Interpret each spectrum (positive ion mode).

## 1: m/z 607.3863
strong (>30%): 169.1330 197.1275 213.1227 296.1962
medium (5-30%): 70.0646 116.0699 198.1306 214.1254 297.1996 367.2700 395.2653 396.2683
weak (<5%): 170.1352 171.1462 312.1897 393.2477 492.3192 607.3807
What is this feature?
Tentatively CC(C)C(NC(=O)C1CCCN1)C(=O)NC(C(=O)NC(C(=O)N1CCCC1C(=O)N1CCCC1C(=O)O)C(C)C)C(C)C or a related isomer (C30H50N6O7, [M+H]+). Class: Polypeptides. Confidence 0.65. Observed at 3.1 min.
Fragment ions: 70.0646 = C4H8N+; 116.0699 = C5H10NO2+; 169.1330 = C9H17N2O+; 197.1275 = C10H17N2O2+; 213.1227 = C10H17N2O3+; 312.1897 = C15H26N3O4+; 607.3807 = C30H51N6O7+ precursor
Ranked candidates for C30H50N6O7 [M+H]+: CC(C)C(NC(=O)C1CCCN1)C(=O)NC(C(=O)NC(C(=O)N1CCCC1C(=O)N1CCCC1C(=O)O)C(C)C)C(C)C (0.65); CC(C)C(N)C(=O)N1CCCC1C(=O)NC(C(=O)NC(C(=O)N1CCCC1C(=O)N1CCCC1C(=O)O)C(C)C)C(C)C (in silico) (0.04); none of these (0.31)

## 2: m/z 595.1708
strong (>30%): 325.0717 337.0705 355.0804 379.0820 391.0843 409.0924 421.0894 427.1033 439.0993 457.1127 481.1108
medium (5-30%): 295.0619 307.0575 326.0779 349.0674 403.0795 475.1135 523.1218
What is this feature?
Composition C27H31O15+; not identified further. Confidence 1.00. Observed at 2.9 min.
Fragment ions: 295.0619 = C10H15O10+; 307.0575 = C18H11O5+; 337.0705 = C19H13O6+; 355.0804 = C19H15O7+; 379.0820 = C14H19O12+; 391.0843 = C15H19O12+; 409.0924 = C15H21O13+; 427.1033 = C15H23O14+; 481.1108 = C25H21O10+; 523.1218 = C27H23O11+ (loss of H8O4)

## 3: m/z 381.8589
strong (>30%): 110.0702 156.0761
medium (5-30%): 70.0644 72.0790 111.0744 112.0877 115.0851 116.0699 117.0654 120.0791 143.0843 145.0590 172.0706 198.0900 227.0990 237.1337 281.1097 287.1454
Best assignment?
Low-mass fragments fit 145.0590 C5H9N2O3+, 143.0843 C11H11+, 116.0699 C5H10NO2+, 115.0851 C5H11N2O+, 70.0644 C4H8N+. Commonly read as 70.0644 (proline immonium), though other structures fit. Observed at 2.5 min.

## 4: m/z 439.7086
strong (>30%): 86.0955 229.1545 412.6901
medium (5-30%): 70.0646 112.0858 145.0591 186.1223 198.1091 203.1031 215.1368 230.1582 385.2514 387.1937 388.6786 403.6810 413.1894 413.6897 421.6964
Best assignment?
Losses from the precursor: HCN to 412.6901, 2 H2O to 403.6810. Low-mass fragments fit 145.0591 C5H9N2O3+, 86.0955 C5H12N+, 70.0646 C4H8N+. Commonly read as 86.0955 (leucine or isoleucine immonium), 70.0646 (proline immonium), though other structures fit. Observed at 2.9 min.

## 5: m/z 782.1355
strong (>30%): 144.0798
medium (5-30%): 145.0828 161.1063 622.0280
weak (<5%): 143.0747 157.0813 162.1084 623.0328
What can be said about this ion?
Low-mass fragments fit 161.1063 C10H13N2+, 144.0798 C10H10N+. Observed at 1.3 min.

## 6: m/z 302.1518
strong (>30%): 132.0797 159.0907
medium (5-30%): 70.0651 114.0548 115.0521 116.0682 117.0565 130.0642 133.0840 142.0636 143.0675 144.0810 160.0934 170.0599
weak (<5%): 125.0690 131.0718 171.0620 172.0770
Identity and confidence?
Likely trp-pro, NC(Cc1c[nH]c2ccccc12)C(=O)N1CCCC1C(=O)O or a close isomer (C16H19N3O3, [M+H]+). Class: Carboxylic acids and derivatives. Confidence 0.84. Observed at 2.8 min.
Fragment ions: 70.0651 = C4H8N+; 114.0548 = C5H8NO2+; 117.0565 = C8H7N+•; 130.0642 = C9H8N+; 132.0797 = C9H10N+; 142.0636 = C10H8N+; 159.0907 = C10H11N2+; 170.0599 = C11H8NO+
Ranked candidates for C16H19N3O3 [M+H]+: trp-pro, NC(Cc1c[nH]c2ccccc12)C(=O)N1CCCC1C(=O)O (0.84); none of these (0.16)

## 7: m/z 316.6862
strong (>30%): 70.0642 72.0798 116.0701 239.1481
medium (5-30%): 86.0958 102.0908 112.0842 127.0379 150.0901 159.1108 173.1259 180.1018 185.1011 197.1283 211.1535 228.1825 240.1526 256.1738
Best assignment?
Low-mass fragments fit 116.0701 C5H10NO2+, 86.0958 C5H12N+, 72.0798 C4H10N+, 70.0642 C4H8N+. Commonly read as 86.0958 (leucine or isoleucine immonium), 70.0642 (proline immonium), though other structures fit. Observed at 2.4 min.

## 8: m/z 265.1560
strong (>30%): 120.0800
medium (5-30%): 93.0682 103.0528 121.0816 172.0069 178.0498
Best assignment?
Likely Phenylalanylvaline, CC(C)C(NC(=O)C(N)Cc1ccccc1)C(=O)O or a close isomer (C14H20N2O3, [M+H]+). Class: Carboxylic acids and derivatives. Confidence 0.76. Observed at 1.8 min.
Fragment ions: 93.0682 = C7H9+; 103.0528 = C8H7+; 120.0800 = C8H10N+; 178.0498 = C9H8NO3+ (loss of C5H13N)
Ranked candidates for C14H20N2O3 [M+H]+: Phenylalanylvaline, CC(C)C(NC(=O)C(N)Cc1ccccc1)C(=O)O (0.76); none of these (0.24)

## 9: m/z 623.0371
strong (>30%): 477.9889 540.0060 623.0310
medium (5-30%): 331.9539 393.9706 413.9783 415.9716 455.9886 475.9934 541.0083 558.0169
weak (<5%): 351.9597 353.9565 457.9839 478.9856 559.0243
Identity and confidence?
Reads as inorganic or metal-containing ion. A better scan would help confirm this. Confidence 0.78. Observed at 1.1 min.

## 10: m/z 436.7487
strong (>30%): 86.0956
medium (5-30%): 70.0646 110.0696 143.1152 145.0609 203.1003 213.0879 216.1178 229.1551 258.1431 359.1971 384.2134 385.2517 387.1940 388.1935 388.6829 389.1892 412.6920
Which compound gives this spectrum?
Low-mass fragments fit 86.0956 C5H12N+, 70.0646 C4H8N+. Commonly read as 86.0956 (leucine or isoleucine immonium), though other structures fit. Observed at 2.9 min.

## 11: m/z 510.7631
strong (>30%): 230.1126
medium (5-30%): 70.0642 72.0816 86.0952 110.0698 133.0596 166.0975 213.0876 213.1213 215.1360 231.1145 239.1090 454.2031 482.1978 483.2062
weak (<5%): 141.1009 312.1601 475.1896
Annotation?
Low-mass fragments fit 86.0952 C5H12N+, 70.0642 C4H8N+. Commonly read as 70.0642 (proline immonium), though other structures fit. Observed at 2.8 min.

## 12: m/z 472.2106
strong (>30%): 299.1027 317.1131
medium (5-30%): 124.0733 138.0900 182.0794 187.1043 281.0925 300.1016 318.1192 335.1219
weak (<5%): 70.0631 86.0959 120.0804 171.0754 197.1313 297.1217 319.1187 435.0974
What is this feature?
Ion formula probably C24H30N3O7+. Confidence 0.51. Observed at 3.2 min.
Fragment ions: 138.0900 = C8H12NO+; 171.0754 = C7H11N2O3+; 182.0794 = C9H12NO3+; 281.0925 = C21H13O+; 335.1219 = C16H19N2O6+

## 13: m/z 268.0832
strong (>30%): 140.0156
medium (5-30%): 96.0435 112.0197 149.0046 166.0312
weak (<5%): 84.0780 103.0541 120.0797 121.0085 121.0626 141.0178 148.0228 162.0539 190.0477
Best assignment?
Ion formula probably C12H14NO6+. This ion alone may not settle the call. Much of the strong signal is not assigned to this ion. Observed at 0.4 min.

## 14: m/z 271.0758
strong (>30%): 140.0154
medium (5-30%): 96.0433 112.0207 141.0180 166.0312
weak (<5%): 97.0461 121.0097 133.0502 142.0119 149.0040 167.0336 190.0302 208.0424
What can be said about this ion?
Likely 3-(Cystein-S-yl)paracetamol, CC(=O)Nc1ccc(O)c(SCC(N)C(=O)O)c1 (C11H14N2O4S, [M+H]+). Class: Carboxylic acids and derivatives. Confidence 0.75. Observed at 0.5 min.
Fragment ions: 96.0433 = C5H6NO+; 112.0207 = C5H6NS+; 140.0154 = C6H6NOS+; 149.0040 = C8H5OS+; 166.0312 = C8H8NOS+
Ranked candidates for C11H14N2O4S [M+H]+: 3-(Cystein-S-yl)paracetamol, CC(=O)Nc1ccc(O)c(SCC(N)C(=O)O)c1 (0.75); none of these (0.25)

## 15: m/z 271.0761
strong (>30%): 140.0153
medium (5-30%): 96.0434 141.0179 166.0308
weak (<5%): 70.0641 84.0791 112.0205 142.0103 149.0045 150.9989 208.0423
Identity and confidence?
Likely 3-(Cystein-S-yl)paracetamol, CC(=O)Nc1ccc(O)c(SCC(N)C(=O)O)c1 (C11H14N2O4S, [M+H]+). Class: Carboxylic acids and derivatives. Confidence 0.75. Observed at 0.4 min.
Fragment ions: 96.0434 = C5H6NO+; 140.0153 = C6H6NOS+; 149.0045 = C8H5OS+; 166.0308 = C8H8NOS+; 208.0423 = C10H10NO2S+ (loss of CH5NO2)
Ranked candidates for C11H14N2O4S [M+H]+: 3-(Cystein-S-yl)paracetamol, CC(=O)Nc1ccc(O)c(SCC(N)C(=O)O)c1 (0.75); none of these (0.25)

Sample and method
Organism or sample type: Homo sapiens
Instrument: maXis
Preparation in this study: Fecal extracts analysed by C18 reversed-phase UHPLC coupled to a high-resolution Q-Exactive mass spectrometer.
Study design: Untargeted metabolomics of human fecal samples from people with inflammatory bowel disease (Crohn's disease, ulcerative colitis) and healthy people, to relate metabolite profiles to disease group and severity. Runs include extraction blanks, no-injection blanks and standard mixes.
Clinical group: Crohn's disease
Material: feces
Dataset: IBD Severity Part 2 Human Samples
Tags: Human, IBD, Fecal, Serum
Repository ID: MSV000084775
